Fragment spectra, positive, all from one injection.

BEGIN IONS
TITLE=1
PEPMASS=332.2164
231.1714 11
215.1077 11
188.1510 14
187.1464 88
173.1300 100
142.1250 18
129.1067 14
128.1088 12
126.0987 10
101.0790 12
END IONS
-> Tentative composition C15H30N3O5+. It comes off at 184 s.

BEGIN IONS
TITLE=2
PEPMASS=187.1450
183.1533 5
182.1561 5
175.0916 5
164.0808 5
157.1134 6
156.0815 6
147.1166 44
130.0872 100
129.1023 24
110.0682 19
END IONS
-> Fragments with one fitting formula: 130.0872 C6H12NO2+. It comes off at 209 s.

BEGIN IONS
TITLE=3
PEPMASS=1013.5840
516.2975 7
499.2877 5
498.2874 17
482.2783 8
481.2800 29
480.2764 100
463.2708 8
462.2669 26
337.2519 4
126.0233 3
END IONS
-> Tentative composition C52H89N2O13S2+. Another ion of the same compound would help confirm this. It comes off at 243 s.

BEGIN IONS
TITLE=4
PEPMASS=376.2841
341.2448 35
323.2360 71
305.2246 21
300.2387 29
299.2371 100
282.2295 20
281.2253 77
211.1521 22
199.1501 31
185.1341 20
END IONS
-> Likely formula C23H37NO3 ([M+H]+, ion C23H38NO3+). Likely class: Steroids and steroid derivatives. It comes off at 264 s.
Annotated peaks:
- m/z 185.1341 C14H17+
- m/z 281.2253 C21H29+
- m/z 299.2371 C21H31O+
- m/z 323.2360 C23H31O+
Structure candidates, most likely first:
- 16% CC(CC(N)=O)C1CCC2C3C(O)CC4CC(=O)CCC4(C)C3CCC12C as [M+H]+ (in silico)
- 6% Pregnenolone acetate, CC(=O)OC1CCC2(C)C(=CCC3C2CCC2(C)C(C(C)=O)CCC32)C1 as [M+NH4]+
- 4% CC(=O)C1C(CC(N)=O)CC2C3CCC4CC(O)CCC4(C)C3CCC21C as [M+H]+
- 74% other

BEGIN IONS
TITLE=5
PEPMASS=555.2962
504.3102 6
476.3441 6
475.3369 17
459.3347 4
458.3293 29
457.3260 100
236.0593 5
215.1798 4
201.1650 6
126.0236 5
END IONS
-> Likely formula C27H48O8S ([M+Na]+, ion C27H48NaO8S+). It comes off at 299 s.

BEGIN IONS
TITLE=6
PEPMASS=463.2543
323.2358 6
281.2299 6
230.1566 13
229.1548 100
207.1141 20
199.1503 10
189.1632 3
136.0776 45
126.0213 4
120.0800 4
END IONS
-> Likely formula C23H34N4O6 ([M+H]+, ion C23H35N4O6+). It comes off at 210 s.
Annotated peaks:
- m/z 120.0800 C8H10N+
- m/z 207.1141 C11H15N2O2+
- m/z 229.1548 C11H21N2O3+

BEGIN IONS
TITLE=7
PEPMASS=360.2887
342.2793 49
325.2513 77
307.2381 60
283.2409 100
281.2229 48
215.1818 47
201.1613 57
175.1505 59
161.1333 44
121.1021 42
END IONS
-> Tentatively CC(CC(N)=O)C1CCC2C3C(O)CC4CC(O)CCC4(C)C3CCC12C (C23H39NO3, [M+H-H2O]+). It comes off at 274 s.

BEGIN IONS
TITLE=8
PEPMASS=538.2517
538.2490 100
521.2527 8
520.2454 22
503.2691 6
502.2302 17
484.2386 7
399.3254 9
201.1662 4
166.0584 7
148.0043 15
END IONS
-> Precursor loses H2O to 520.2454, 2 H2O to 502.2302. It comes off at 284 s.

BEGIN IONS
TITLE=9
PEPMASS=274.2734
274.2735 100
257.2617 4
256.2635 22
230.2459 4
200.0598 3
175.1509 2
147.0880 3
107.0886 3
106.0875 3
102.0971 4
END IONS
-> Likely formula C16H35NO2 ([M+H]+, ion C16H36NO2+). It comes off at 287 s.

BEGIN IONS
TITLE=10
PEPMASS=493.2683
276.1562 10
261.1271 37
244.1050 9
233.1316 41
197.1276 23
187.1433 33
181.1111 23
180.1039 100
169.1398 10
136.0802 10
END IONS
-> Unknown. It comes off at 188 s.

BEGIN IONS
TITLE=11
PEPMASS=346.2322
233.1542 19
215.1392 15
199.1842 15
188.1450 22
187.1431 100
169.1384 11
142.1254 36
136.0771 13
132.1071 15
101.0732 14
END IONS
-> Tentative composition C16H32N3O5+. It comes off at 217 s.
Annotated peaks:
- m/z 136.0771 C8H10NO+
- m/z 187.1431 C9H19N2O2+
- m/z 215.1392 C10H19N2O3+
- m/z 233.1542 C15H21O2+
Structure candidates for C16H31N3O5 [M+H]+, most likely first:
- 23% Thr-Ile-Ile, CCC(C)C(NC(=O)C(NC(=O)C(N)C(C)O)C(C)CC)C(=O)O
- 8% Thr-Leu-Ile, CCC(C)C(NC(=O)C(CC(C)C)NC(=O)C(N)C(C)O)C(=O)O
- 7% Thr-Ile-Leu, CCC(C)C(NC(=O)C(N)C(C)O)C(=O)NC(CC(C)C)C(=O)O
- 5% Thr-Leu-Leu, CC(C)CC(NC(=O)C(CC(C)C)NC(=O)C(N)C(C)O)C(=O)O
- 57% other

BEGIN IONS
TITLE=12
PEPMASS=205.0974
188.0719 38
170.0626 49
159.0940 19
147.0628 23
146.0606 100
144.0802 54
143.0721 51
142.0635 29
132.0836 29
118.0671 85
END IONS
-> Tentative composition C11H13N2O2+. A better scan would help confirm this. It comes off at 49 s.

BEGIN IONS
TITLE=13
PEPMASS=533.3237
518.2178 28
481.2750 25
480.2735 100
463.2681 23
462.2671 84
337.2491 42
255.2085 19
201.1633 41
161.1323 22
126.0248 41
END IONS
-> Ion formula C26H49N2O7S+; adduct and structure open. It comes off at 249 s.
Annotated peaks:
- m/z 126.0248 C5H6N2S+•
- m/z 161.1323 C12H17+
- m/z 201.1633 C15H21+
- m/z 255.2085 C14H27N2O2+
- m/z 337.2491 C19H33N2O3+
- m/z 462.2671 C26H40NO4S+

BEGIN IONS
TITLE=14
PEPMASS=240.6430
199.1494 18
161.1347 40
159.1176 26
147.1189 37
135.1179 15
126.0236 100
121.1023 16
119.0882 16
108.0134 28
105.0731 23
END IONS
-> Unassigned. It comes off at 237 s.

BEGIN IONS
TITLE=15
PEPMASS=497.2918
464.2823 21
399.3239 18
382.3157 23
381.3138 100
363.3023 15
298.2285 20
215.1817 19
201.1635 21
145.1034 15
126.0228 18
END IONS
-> Ion formula C27H45O6S+; adduct and structure open. A better scan would help confirm this. It comes off at 295 s.

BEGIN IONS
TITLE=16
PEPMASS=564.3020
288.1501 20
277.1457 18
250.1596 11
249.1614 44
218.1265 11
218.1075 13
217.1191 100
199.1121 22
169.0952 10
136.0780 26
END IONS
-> Tentative composition C27H42N5O8+. It comes off at 179 s.
Annotated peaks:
- m/z 199.1121 C14H15O+
- m/z 217.1191 C9H17N2O4+
- m/z 249.1614 C14H21N2O2+
- m/z 250.1596 C18H20N+
Structure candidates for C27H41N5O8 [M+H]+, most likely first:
- 23% CC(C)CC(NC(=O)C(Cc1ccc(O)cc1)NC(=O)C(C)N)C(=O)N1CCCC1C(=O)NC(C(=O)O)C(C)O
- 77% other

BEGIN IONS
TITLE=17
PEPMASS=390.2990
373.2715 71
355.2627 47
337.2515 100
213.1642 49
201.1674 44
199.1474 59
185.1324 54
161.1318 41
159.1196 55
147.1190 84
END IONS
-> Tentatively CC(CCC(N)=O)C1CCC2C3C(=O)CC4CC(O)CCC4(C)C3CCC12C (C24H39NO3, [M+H]+). It comes off at 290 s.

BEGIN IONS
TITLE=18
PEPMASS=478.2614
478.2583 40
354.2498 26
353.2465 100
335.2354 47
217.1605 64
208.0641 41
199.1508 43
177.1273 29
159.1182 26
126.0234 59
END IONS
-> Likely formula C26H39NO5S ([M+H]+, ion C26H40NO5S+). Likely class: Steroids and steroid derivatives. It comes off at 293 s.
Annotated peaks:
- m/z 126.0234 C2H8NO3S+
- m/z 159.1182 C12H15+
- m/z 177.1273 C12H17O+
- m/z 199.1508 C12H23S+
- m/z 208.0641 C7H14NO4S+
- m/z 217.1605 C15H21O+
- m/z 335.2354 C24H31O+
- m/z 353.2465 C24H33O2+
- m/z 478.2583 precursor
Structure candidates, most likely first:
- 17% CC(CCC(=O)NCCS(=O)(=O)O)C1CCC2C3C=CC4=CC(=O)CCC4(C)C3CCC12C as [M+H]+ (in silico)
- 6% CC(CCC(=O)NCCS(=O)(=O)O)C1CCC2C3C(O)CC4=CC(=O)CCC4(C)C3CCC12C as [M+H-H2O]+
- 77% other

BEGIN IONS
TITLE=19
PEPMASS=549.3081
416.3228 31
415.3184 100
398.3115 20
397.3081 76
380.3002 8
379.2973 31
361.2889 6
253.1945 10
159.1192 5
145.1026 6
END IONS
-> Ion formula C27H49O9S+; adduct and structure open. A better scan would help confirm this. Much of the strong signal is not assigned to this ion. It comes off at 251 s.

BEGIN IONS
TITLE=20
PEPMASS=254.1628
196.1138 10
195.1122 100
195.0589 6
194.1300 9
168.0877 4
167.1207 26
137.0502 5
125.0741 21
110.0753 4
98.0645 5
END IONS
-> Tentative composition C11H20N5O2+. A better scan would help confirm this. It comes off at 32 s.
Annotated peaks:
- m/z 194.1300 C10H16N3O+
- m/z 195.1122 C10H15N2O2+
Structure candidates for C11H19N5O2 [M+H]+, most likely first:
- 39% Verpacamide A, NC(N)=NCCCC1NC(=O)C2CCCN2C1=O
- 61% other

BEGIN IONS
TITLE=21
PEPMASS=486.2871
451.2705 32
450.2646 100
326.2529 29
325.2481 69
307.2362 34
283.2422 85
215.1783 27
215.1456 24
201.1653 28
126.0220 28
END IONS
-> Ion formula C25H44NO6S+; adduct and structure open. It comes off at 246 s.
Annotated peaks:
- m/z 126.0220 C2H8NO3S+
- m/z 201.1653 C15H21+
- m/z 215.1456 C12H23OS+
- m/z 215.1783 C16H23+
- m/z 283.2422 C21H31+

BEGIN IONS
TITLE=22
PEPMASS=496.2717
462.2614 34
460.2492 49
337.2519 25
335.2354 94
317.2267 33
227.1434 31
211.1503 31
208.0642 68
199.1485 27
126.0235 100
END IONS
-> Ion formula C26H42NO6S+; adduct and structure open. It comes off at 231 s.
Annotated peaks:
- m/z 199.1485 C15H19+
- m/z 208.0642 C7H14NO4S+
- m/z 227.1434 C16H19O+
- m/z 317.2267 C24H29+
- m/z 335.2354 C24H31O+
- m/z 337.2519 C24H33O+
- m/z 460.2492 C26H38NO4S+

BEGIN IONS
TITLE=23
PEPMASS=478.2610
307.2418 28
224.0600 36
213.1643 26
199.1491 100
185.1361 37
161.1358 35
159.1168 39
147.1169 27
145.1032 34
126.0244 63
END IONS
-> Likely formula C26H43NO7S ([M+H-2H2O]+, ion C26H40NO5S+). It comes off at 212 s.
Annotated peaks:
- m/z 147.1169 C11H15+
- m/z 159.1168 C12H15+
- m/z 161.1358 C9H21S+
- m/z 185.1361 C11H21S+
- m/z 199.1491 C15H19+
- m/z 213.1643 C16H21+
- m/z 224.0600 C7H14NO5S+
- m/z 307.2418 C23H31+
Structure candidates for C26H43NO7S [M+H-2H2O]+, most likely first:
- 10% CC(CC(O)C(=O)NCCS(=O)(=O)O)C1C=CC2C3C(O)CC4CC(O)CCC4(C)C3CCC12C (in silico)
- 90% other

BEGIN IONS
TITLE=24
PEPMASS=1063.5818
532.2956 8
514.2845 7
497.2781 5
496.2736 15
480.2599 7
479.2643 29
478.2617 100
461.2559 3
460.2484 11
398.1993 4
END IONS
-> Likely formula C26H45NO8S ([2M+H]+, ion C52H91N2O16S2+). Likely class: Steroids and steroid derivatives. Another ion of the same compound would help confirm this. It comes off at 213 s.
Annotated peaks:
- m/z 460.2484 C29H34NO4+

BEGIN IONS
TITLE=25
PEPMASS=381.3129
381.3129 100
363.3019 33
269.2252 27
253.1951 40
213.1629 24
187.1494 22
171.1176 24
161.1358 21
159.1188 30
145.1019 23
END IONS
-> Tentative composition C27H41O+. It comes off at 298 s.
Annotated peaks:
- m/z 145.1019 C11H13+
- m/z 171.1176 C13H15+
- m/z 187.1494 C14H19+
- m/z 213.1629 C16H21+
- m/z 253.1951 C19H25+
- m/z 269.2252 C20H29+
- m/z 381.3129 precursor
Structure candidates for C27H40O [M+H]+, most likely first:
- 10% C=C(C)CC=CC(C)C1CCC2C3=CC=C4CC(O)CCC4(C)C3CCC21C
- 7% CC(C=CC1CC1C)C1CCC2C3=CC=C4CC(O)CCC4(C)C3CCC21C
- 6% CC#CCCCC(C)C1CCC2C3=CC=C4CC(O)CCC4(C)C3CCC21C
- 6% CC(C)=CC=CC(C)C1CCC2C3=CC=C4CCCC(O)C4(C)C3CCC21C
- 71% other

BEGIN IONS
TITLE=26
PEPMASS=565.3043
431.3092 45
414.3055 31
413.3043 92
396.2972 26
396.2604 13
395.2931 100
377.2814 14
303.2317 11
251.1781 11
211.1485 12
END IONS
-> Tentative composition C27H49O10S+. A better scan would help confirm this. Much of the strong signal is not assigned to this ion. It comes off at 221 s.

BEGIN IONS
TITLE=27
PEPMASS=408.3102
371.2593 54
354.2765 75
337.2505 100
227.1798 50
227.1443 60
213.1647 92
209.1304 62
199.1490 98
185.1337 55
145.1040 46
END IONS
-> Tentative composition C24H42NO4+. A better scan would help confirm this. It comes off at 275 s.

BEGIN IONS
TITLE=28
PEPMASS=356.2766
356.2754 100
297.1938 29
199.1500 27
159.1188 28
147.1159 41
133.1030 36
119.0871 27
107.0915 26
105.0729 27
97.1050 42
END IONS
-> Not annotated. It comes off at 301 s.

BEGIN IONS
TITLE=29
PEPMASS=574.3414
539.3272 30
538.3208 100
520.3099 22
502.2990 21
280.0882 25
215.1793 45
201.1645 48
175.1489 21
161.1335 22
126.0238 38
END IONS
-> [M+H]+ of C29H51NO8S; probably CC(CCC(O)C(C)C(=O)NCCS(=O)(=O)O)C1CCC2C3C(O)CC4CC(O)CCC4(C)C3CC(O)C12C or a near isomer. A better scan would help confirm this. It comes off at 291 s.
Annotated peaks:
- m/z 161.1335 C12H17+
- m/z 175.1489 C13H19+
- m/z 201.1645 C15H21+
- m/z 215.1793 C16H23+
- m/z 502.2990 C29H44NO4S+
- m/z 520.3099 C29H46NO5S+
- m/z 538.3208 C29H48NO6S+
- m/z 539.3272 C29H49NO6S+•
Structure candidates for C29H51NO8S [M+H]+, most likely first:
- 24% CC(CCC(O)C(C)C(=O)NCCS(=O)(=O)O)C1CCC2C3C(O)CC4CC(O)CCC4(C)C3CC(O)C12C
- 76% other

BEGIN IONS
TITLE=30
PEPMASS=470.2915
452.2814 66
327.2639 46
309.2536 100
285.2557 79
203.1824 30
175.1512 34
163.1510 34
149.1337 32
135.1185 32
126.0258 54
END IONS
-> Likely formula C25H43NO5S ([M+H]+, ion C25H44NO5S+). It comes off at 286 s.

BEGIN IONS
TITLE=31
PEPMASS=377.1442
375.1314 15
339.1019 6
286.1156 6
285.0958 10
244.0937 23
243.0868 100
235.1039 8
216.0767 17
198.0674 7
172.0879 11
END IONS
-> Tentatively Riboflavin, Cc1cc2nc3c(=O)[nH]c(=O)nc-3n(CC(O)C(O)C(O)CO)c2cc1C (C17H20N4O6, [M+H]+). It comes off at 170 s.
Annotated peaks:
- m/z 172.0879 C10H10N3+
- m/z 198.0674 C11H8N3O+
- m/z 216.0767 C11H10N3O2+
- m/z 235.1039 C7H15N4O5+
- m/z 244.0937 C9H14N3O5+
Structure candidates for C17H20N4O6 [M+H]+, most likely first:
- 64% Riboflavin, Cc1cc2nc3c(=O)[nH]c(=O)nc-3n(CC(O)C(O)C(O)CO)c2cc1C
- 11% Cc1cc2nc3[nH]c(=O)n(CC(O)C(O)C(O)CO)c(=O)c3nc2cc1C
- 6% Cc1cc2nc(-c3nnco3)c(=O)n(CC(O)C(O)C(O)CO)c2cc1C
- 5% Cc1cccc2c1nc1c(=O)n(C)c(=O)nc-1n2CC(O)C(O)C(O)CO
- 14% other

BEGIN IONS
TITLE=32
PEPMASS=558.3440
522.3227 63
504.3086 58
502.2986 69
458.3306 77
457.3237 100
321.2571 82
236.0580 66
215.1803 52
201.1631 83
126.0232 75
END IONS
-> Likely formula C29H51NO7S ([M+H]+, ion C29H52NO7S+). A better scan would help confirm this. It comes off at 301 s.
Annotated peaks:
- m/z 126.0232 C2H8NO3S+
- m/z 201.1631 C15H21+
- m/z 215.1803 C16H23+
- m/z 236.0580 C8H14NO5S+
- m/z 522.3227 C29H48NO5S+
Structure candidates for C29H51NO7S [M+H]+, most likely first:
- 15% CC(CCC(O)C(C)C(=O)NCCS(=O)(=O)O)C1CCC2C3C(O)CC4CC(O)CCC4(C)C3CCC12C (in silico)
- 85% other

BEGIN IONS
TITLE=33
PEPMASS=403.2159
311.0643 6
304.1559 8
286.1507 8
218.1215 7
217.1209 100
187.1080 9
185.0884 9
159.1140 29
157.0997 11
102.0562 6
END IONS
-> Fragments with one fitting formula: 102.0562 C4H8NO2+. It comes off at 31 s.

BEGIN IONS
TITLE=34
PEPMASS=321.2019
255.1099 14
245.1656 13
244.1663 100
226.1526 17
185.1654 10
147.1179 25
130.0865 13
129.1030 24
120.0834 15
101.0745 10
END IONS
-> Fragments with one fitting formula: 147.1179 C11H15+. Ranked ion formulas (unconfirmed): C14H29N2O6+ (score 0.08, explains 41%). It comes off at 207 s.

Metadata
Source given for the study: animalia
MS platform: maXis
Preparation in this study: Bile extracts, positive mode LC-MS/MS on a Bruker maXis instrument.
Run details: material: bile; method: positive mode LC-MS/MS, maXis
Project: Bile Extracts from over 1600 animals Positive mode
